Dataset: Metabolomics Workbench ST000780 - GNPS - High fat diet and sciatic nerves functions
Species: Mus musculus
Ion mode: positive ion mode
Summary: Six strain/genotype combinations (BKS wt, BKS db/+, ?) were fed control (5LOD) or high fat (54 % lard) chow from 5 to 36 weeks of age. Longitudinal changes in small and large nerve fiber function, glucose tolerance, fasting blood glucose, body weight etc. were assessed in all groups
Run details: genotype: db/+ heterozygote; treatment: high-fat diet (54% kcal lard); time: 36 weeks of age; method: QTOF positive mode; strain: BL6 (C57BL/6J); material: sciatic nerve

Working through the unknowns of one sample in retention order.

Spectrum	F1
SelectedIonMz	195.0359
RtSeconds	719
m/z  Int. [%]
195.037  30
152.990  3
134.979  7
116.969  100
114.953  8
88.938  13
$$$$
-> Likely inorganic or metal-containing ion. Estimated probability 0.80.

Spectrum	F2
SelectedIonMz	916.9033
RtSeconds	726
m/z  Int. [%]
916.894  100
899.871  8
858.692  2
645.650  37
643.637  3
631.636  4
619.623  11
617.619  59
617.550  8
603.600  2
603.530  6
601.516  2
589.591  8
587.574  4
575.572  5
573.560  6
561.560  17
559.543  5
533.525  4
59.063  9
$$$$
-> No formula scored well. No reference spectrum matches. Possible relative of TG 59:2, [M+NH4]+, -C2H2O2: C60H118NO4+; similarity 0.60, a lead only.

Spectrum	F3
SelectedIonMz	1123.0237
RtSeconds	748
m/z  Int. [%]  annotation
1123.029  100  C73H136NO6+ (precursor)
1106.004  10  C73H133O6+ (NH3 lost)
827.779  1
825.764  26  C55H101O4+
823.749  3  C55H99O4+
601.515  1
599.499  14
$$$$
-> Ion formula probably C73H136NO6+.

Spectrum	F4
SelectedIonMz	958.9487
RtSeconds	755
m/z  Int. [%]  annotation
958.944  100  C63H124NO4+ (precursor)
941.922  9  C63H121O4+ (NH3 lost)
900.818  2
900.739  11
699.698  2  C48H91O2+
687.697  6  C47H91O2+
673.694  3
671.670  4  C46H87O2+
659.666  30  C45H87O2+
659.597  4
657.632  1
645.653  2  C44H85O2+
643.635  3  C44H83O2+
631.631  6
631.563  3
629.626  6  C43H81O2+
617.621  6  C42H81O2+
615.603  16
603.606  17  C41H79O2+
603.528  2
601.590  6  C41H77O2+
601.520  3
589.586  8
587.573  6  C40H75O2+
575.573  11  C39H75O2+
573.559  3  C39H73O2+
561.558  9  C38H73O2+
547.540  3
533.534  2
184.072  5  C9H12O4+•
100.113  18  C6H14N+
$$$$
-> Ion formula probably C63H124NO4+. This ion alone may not settle the call. Estimated probability 0.60.

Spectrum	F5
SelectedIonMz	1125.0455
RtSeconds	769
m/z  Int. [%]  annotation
1125.045  100  C73H138NO6+ (precursor)
1121.431  1
1108.016  6
827.781  19  C55H103O4+
825.765  23  C55H101O4+
601.517  19
$$$$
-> Ion formula probably C73H138NO6+.

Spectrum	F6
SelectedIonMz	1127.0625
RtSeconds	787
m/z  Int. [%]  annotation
1127.061  100  C73H140NO6+ (precursor)
1110.033  2
827.781  41  C55H103O4+
603.532  20
$$$$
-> Ion formula probably C73H140NO6+.

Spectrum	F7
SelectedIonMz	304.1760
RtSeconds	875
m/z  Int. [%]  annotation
304.176  17  C14H26NO6+ (precursor)
287.150  13  C14H23O6+ (NH3 lost)
113.061  100  C6H9O2+
69.036  7
$$$$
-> Tentatively C=C(C)C(=O)OCCOCCOCCOC(=O)C(=C)C or a related isomer (C14H22O6, [M+NH4]+). Estimated probability 0.52.
Structure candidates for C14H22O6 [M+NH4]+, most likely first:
C=C(C)C(=O)OCCOCCOCCOC(=O)C(=C)C (0.47)
none of these (0.53)

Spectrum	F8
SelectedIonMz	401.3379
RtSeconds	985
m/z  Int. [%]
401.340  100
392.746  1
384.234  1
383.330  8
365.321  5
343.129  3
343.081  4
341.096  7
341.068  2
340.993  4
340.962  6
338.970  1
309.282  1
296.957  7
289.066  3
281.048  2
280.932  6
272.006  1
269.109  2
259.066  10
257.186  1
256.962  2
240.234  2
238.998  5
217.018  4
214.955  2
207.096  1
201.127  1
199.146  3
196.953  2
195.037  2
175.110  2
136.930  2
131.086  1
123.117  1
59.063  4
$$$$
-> Precursor loses H2O to 383.330, 2 H2O to 365.321. Fragments with one fitting formula: 131.086 C10H11+, 123.117 C9H15+. No formula scored well. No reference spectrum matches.

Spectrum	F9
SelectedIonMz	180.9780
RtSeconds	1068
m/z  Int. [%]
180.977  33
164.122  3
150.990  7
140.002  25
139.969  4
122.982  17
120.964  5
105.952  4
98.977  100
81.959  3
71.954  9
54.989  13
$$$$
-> Likely inorganic or metal-containing ion. Estimated probability 0.80.

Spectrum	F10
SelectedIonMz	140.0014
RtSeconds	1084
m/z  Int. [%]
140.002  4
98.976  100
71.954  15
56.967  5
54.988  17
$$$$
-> Likely inorganic or metal-containing ion. Estimated probability 0.80.

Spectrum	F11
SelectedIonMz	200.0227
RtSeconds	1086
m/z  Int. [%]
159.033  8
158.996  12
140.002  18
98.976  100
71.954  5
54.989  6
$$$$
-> Probably not a sample metabolite as such: calcium adduct ion, CaC6H10NO4+. Estimated probability 0.80.

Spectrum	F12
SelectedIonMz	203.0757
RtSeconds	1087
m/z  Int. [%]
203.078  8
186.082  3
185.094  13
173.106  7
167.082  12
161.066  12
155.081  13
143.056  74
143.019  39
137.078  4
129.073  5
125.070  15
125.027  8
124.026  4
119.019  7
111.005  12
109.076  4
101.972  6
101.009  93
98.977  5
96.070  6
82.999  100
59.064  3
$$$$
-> Precursor loses C2H2O to 161.066, C2H4O2 to 143.056. No formula scored well. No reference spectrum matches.

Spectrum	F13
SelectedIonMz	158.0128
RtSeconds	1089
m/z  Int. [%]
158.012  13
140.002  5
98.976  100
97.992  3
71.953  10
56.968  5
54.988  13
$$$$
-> Likely inorganic or metal-containing ion. Estimated probability 0.80.

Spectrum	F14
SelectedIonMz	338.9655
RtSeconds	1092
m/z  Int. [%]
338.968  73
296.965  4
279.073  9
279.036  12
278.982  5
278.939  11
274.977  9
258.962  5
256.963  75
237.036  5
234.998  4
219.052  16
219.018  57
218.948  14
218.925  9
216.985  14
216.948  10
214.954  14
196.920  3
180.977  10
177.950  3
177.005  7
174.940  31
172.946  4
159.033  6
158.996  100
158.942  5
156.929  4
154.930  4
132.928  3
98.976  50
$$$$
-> Likely inorganic or metal-containing ion. Estimated probability 0.80.

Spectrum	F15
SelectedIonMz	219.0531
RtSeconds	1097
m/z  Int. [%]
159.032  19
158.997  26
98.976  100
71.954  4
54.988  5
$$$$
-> Likely metal adduct ion. Estimated probability 0.60.

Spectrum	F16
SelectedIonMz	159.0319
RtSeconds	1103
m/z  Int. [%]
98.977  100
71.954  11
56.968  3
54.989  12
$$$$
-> Likely inorganic or metal-containing ion. Estimated probability 0.80.
